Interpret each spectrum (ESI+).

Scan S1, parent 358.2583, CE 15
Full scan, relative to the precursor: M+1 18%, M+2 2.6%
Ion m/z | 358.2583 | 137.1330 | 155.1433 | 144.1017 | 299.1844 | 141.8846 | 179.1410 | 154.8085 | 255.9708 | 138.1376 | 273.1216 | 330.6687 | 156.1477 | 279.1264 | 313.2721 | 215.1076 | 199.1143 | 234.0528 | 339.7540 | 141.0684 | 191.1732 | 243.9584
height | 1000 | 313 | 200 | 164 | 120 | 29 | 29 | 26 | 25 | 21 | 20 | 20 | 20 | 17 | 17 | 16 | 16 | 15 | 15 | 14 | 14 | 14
assignment | C19H36NO5+ (precursor) | C10H17+ | C10H19O+ | C7H14NO2+ | C16H27O5+ | - | - | - | - | - | - | - | - | - | - | - | - | - | - | - | - | -
Result: Best ion formula, uncertain: C19H36NO5+. This ion alone may not settle the call. Confidence 0.53. Elutes at 6.7 min.

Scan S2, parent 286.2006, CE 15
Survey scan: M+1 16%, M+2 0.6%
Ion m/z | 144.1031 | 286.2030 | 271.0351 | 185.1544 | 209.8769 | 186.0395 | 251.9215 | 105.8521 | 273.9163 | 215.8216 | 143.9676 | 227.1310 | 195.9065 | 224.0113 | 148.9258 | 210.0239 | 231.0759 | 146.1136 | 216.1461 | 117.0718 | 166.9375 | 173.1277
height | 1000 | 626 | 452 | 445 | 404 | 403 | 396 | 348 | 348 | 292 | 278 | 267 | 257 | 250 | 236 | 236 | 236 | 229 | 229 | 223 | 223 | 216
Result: Best ion formula, uncertain: C15H28NO4+. Much of the strong signal is not assigned to this ion. Elutes at 5.5 min.

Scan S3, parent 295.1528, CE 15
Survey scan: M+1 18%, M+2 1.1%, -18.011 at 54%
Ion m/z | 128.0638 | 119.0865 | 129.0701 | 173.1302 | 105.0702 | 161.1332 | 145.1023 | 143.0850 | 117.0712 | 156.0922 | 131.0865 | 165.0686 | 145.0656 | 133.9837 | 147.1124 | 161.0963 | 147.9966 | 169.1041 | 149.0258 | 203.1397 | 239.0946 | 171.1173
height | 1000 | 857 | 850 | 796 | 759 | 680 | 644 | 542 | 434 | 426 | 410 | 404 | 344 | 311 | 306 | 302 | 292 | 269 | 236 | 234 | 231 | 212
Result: Ion formula C16H23O5+; adduct and structure open. This scan alone may not settle the call. Elutes at 5.6 min.

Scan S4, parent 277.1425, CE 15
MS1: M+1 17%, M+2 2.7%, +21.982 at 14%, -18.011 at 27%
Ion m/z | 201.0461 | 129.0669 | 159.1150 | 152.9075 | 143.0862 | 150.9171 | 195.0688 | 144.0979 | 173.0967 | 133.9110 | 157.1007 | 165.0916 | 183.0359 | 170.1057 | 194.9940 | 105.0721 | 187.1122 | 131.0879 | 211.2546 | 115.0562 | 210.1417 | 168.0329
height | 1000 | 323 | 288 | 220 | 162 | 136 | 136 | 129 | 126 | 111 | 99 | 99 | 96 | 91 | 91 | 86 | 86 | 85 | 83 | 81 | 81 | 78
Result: Best ion formula, uncertain: C16H21O4+. This ion alone may not settle the call. Much of the strong signal is not assigned to this ion. Elutes at 5.7 min.

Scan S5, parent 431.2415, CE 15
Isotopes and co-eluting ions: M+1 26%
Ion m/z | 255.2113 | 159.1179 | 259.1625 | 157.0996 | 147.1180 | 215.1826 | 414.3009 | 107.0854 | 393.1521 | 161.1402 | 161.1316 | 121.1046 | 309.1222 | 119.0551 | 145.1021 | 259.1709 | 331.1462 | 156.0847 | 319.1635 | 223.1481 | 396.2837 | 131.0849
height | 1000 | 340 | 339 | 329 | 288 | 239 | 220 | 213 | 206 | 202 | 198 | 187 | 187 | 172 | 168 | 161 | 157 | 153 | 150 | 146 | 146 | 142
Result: Best ion formula, uncertain: C25H35O6+. Elutes at 7.1 min.

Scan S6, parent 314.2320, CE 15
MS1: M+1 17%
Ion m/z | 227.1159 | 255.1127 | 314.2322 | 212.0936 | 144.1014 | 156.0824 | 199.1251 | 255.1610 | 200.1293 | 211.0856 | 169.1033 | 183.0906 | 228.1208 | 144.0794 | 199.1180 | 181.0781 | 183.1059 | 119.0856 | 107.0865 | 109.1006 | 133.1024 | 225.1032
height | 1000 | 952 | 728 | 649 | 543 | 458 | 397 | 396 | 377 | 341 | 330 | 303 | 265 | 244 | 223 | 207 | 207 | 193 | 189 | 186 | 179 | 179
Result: Ion formula C17H32NO4+; adduct and structure open. This scan alone may not settle the call. Much of the strong signal is not assigned to this ion. Elutes at 6.8 min.

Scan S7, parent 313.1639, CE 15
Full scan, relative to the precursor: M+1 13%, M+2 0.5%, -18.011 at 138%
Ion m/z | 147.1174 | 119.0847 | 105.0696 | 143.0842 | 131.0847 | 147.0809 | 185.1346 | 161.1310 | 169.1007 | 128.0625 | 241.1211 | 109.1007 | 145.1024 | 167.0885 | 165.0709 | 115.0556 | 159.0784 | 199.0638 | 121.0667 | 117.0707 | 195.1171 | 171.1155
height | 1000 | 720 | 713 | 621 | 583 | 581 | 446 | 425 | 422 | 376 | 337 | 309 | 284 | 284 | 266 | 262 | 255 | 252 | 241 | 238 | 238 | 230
assignment | C11H15+ | C9H11+ | C8H9+ | - | C10H11+ | C10H11O+ | - | - | C13H13+ | - | C16H17O2+ | C8H13+ | C11H13+ | - | C13H9+ | C9H7+ | - | - | - | C9H9+ | C15H15+ | C13H15+
Result: Best ion formula, uncertain: C16H25O6+. Confidence 0.54. Elutes at 5.6 min.

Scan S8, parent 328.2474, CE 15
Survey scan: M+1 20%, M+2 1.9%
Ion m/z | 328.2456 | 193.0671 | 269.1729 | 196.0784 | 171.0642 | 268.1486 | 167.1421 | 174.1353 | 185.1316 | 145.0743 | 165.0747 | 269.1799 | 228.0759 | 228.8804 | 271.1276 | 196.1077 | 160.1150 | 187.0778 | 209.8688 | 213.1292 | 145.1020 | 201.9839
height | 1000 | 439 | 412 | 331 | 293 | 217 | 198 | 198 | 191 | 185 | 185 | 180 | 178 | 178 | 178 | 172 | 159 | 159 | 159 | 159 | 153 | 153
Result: Best ion formula, uncertain: C18H34NO4+. This scan alone may not settle the call. Much of the strong signal is not assigned to this ion. Elutes at 7.0 min.

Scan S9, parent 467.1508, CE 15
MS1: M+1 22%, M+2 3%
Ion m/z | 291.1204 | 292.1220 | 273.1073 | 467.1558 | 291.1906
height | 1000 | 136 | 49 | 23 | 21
assignment | C14H20NaO5+ | - | - | C20H28NaO11+ (precursor) | -
Result: Best ion formula, uncertain: C20H28NaO11+. Confidence 0.63. Elutes at 7.0 min.

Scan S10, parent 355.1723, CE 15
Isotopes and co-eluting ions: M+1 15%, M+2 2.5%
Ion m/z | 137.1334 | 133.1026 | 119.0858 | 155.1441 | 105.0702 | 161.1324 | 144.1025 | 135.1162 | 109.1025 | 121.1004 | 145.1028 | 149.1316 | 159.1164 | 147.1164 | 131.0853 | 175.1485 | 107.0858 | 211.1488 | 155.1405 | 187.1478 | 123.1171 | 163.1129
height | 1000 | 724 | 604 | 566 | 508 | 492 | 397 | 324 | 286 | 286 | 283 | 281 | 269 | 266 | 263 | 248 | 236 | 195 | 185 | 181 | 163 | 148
assignment | C10H17+ | C10H13+ | C9H11+ | C10H19O+ | C8H9+ | C12H17+ | - | C10H15+ | C8H13+ | C9H13+ | - | - | C12H15+ | C11H15+ | C10H11+ | C13H19+ | C8H11+ | - | - | C14H19+ | C9H15+ | C11H15O+
Result: C16H28NaO7+; most likely C16H28O7 as [M+Na]+. No structure assigned. This scan alone may not settle the call. Confidence 0.80. Elutes at 6.8 min.
Structure candidates for C16H28O7 [M+Na]+, most likely first: CC1CCC(C(C)C)C(OC2OC(C(=O)O)C(O)C(O)C2O)C1, p=0.23; other, p=0.77

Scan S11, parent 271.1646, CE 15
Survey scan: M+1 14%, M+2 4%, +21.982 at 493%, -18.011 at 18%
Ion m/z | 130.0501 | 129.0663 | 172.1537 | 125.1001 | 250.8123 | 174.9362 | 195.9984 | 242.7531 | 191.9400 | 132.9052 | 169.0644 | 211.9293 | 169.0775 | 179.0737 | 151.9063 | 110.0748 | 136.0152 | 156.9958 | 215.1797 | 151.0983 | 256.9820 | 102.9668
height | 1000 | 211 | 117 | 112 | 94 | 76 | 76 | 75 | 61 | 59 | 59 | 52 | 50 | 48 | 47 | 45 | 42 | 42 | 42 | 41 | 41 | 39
assignment | C5H8NO3+ | C5H9N2O2+ | - | - | - | - | - | - | - | - | - | - | C11H9N2+ | - | - | - | - | - | - | - | - | -
Result: Best ion formula, uncertain: C13H23N2O4+. Confidence 0.60. Elutes at 5.7 min.

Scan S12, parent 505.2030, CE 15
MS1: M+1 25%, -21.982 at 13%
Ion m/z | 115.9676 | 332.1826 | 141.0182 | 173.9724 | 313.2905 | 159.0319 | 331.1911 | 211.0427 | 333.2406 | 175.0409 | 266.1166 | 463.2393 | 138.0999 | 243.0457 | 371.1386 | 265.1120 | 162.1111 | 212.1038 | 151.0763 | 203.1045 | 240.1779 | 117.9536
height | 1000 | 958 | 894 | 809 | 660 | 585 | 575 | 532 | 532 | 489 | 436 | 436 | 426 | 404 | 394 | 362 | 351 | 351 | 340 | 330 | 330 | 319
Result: Ion formula C24H34NaO10+; adduct and structure open. This scan alone may not settle the call. Much of the strong signal is not assigned to this ion. Elutes at 6.8 min.

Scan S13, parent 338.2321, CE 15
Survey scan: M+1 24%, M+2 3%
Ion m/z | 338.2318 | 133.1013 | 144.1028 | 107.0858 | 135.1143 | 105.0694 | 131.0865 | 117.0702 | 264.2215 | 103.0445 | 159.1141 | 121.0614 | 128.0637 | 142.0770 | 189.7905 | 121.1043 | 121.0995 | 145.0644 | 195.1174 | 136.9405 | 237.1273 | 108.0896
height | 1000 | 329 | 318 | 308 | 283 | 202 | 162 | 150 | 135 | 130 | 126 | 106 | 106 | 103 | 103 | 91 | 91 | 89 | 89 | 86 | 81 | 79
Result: Best ion formula, uncertain: C19H32NO4+. Elutes at 6.8 min.

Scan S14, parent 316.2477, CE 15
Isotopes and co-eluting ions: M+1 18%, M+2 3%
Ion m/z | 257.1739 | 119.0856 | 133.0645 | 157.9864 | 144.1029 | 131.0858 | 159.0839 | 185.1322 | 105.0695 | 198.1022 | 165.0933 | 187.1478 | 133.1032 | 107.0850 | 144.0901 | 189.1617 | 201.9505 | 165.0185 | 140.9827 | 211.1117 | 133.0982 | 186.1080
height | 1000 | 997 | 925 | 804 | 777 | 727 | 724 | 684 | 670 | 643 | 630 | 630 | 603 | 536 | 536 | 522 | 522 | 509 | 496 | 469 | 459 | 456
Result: Best ion formula, uncertain: C17H34NO4+. Much of the strong signal is not assigned to this ion. Elutes at 6.9 min.

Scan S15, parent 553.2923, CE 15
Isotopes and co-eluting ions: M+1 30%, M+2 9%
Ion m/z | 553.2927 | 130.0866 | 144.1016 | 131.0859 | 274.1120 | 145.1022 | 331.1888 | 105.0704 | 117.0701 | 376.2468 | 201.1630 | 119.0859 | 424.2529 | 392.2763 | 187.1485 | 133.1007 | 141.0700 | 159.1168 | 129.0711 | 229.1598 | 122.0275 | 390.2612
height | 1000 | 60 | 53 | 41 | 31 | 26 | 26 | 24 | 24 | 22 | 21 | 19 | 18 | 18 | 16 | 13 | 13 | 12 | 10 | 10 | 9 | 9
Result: Mass differences fit C5H7NO3 to 424.2529. Fragments with one fitting formula: 159.1168 C12H15+, 141.0700 C11H9+, 131.0859 C10H11+, 129.0711 C10H9+, 119.0859 C9H11+, 117.0701 C9H9+, 105.0704 C8H9+. Elutes at 7.0 min.

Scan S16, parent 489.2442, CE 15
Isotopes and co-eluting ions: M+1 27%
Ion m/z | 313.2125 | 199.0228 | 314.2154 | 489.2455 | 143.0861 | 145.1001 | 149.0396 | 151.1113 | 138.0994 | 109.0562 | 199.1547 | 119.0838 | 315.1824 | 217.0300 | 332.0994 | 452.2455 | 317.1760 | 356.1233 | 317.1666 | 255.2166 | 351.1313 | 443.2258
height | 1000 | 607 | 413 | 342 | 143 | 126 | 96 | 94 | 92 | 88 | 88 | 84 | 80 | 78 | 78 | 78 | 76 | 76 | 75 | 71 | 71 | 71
assignment | C19H30NaO2+ | - | - | C25H38NaO8+ (precursor) | C11H11+ | - | - | C10H15O+ | - | - | - | - | C16H27O6+ | - | - | - | C19H25O4+ | - | - | - | - | -
Result: [M+Na]+ of C25H38O8; a weak lead is Androsterone glucuronide, CC12CCC3C(CCC4CC(OC5OC(C(=O)O)C(O)C(O)C5O)CCC43C)C1CCC2=O or something close to it. This scan alone may not settle the call. Confidence 0.53. Elutes at 7.0 min.
Structure candidates for C25H38O8 [M+Na]+, most likely first: Androsterone glucuronide, CC12CCC3C(CCC4CC(OC5OC(C(=O)O)C(O)C(O)C5O)CCC43C)C1CCC2=O, p=0.53; other, p=0.47

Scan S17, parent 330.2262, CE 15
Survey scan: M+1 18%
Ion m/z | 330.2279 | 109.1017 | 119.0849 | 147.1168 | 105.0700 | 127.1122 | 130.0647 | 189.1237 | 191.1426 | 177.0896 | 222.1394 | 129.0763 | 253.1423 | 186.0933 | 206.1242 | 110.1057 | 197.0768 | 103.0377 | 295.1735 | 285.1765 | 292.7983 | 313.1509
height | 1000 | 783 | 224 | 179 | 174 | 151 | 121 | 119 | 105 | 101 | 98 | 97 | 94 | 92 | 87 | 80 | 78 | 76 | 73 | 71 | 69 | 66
assignment | C17H32NO5+ (precursor) | C8H13+ | C9H11+ | C11H15+ | C8H9+ | C8H15O+ | C9H8N+ | - | - | - | - | - | C14H21O4+ | - | - | - | - | C4H7O3+ | - | - | - | -
Result: Best ion formula, uncertain: C17H32NO5+. This scan alone may not settle the call. Confidence 0.82. Elutes at 5.7 min.

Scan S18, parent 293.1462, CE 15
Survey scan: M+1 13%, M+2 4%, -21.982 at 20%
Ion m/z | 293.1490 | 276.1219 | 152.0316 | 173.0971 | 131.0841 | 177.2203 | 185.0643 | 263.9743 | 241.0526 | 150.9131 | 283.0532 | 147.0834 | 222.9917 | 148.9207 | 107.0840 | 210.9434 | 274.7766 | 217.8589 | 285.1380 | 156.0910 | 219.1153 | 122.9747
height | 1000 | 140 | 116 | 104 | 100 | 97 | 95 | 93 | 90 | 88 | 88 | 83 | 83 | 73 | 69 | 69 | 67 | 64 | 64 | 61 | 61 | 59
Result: Ion formula C13H22N2NaO4+; adduct and structure open. This scan alone may not settle the call. Elutes at 5.7 min.

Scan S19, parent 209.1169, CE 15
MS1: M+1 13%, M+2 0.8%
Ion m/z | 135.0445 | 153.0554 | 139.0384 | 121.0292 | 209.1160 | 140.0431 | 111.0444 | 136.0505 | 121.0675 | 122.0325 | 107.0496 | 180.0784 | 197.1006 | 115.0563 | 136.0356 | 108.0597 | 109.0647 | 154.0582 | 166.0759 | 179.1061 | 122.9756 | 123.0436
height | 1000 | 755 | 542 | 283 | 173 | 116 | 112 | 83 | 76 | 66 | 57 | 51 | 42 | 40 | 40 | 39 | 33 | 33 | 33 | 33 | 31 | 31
assignment | C8H7O2+ | C8H9O3+ | C7H7O3+ | C7H5O2+ | C12H17O3+ (precursor) | - | C6H7O2+ | - | - | - | C7H7O+ | - | - | - | - | - | - | - | - | - | - | -
Result: C12H17O3+; most likely C12H16O3 as [M+H]+. No structure assigned. Confidence 0.84. Elutes at 7.0 min.

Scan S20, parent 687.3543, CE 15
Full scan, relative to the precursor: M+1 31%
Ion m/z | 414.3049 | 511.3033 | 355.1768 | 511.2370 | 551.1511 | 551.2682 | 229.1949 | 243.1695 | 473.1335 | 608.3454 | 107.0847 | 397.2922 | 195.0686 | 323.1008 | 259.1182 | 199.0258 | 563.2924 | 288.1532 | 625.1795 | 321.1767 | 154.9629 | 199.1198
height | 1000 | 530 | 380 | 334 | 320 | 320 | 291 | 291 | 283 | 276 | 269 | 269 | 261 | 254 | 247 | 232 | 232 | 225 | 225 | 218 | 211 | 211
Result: Best ion formula, uncertain: C32H56NaO14+. This scan alone may not settle the call. Elutes at 6.8 min.

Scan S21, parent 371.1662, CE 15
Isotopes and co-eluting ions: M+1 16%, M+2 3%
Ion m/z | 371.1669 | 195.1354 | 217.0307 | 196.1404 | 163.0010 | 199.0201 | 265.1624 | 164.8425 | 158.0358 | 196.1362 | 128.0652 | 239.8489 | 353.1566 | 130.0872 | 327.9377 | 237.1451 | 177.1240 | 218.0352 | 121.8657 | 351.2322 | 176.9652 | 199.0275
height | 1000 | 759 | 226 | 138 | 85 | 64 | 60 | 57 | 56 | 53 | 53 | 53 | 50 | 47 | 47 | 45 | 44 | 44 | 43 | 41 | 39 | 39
assignment | C16H28NaO8+ (precursor) | C10H20NaO2+ | C6H10NaO7+ | - | - | C6H8NaO6+ | - | - | - | - | - | - | C16H26NaO7+ | - | - | C12H22NaO3+ | C10H18NaO+ | - | - | - | C2H2NaO8+ | -
Result: C16H28NaO8+; most likely C16H28O8 as [M+Na]+. No structure assigned. This scan alone may not settle the call. Confidence 0.91. Elutes at 5.6 min.

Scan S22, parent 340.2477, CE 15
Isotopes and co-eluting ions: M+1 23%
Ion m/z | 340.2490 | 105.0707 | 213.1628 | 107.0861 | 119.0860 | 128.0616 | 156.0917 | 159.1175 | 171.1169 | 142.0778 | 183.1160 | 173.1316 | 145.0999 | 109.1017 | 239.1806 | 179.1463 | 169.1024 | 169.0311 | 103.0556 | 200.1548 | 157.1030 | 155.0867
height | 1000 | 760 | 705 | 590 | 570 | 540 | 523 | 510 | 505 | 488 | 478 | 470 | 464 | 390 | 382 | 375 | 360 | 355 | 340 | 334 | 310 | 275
assignment | C19H34NO4+ (precursor) | C8H9+ | C16H21+ | C8H11+ | C9H11+ | - | - | C12H15+ | C13H15+ | - | C14H15+ | C13H17+ | C11H13+ | C8H13+ | C18H23+ | - | C13H13+ | - | C8H7+ | - | - | C12H11+
Result: Best ion formula, uncertain: C19H34NO4+. This scan alone may not settle the call. Confidence 0.80. Elutes at 7.0 min.

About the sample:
Instrument: Waters SYNAPT G2-S
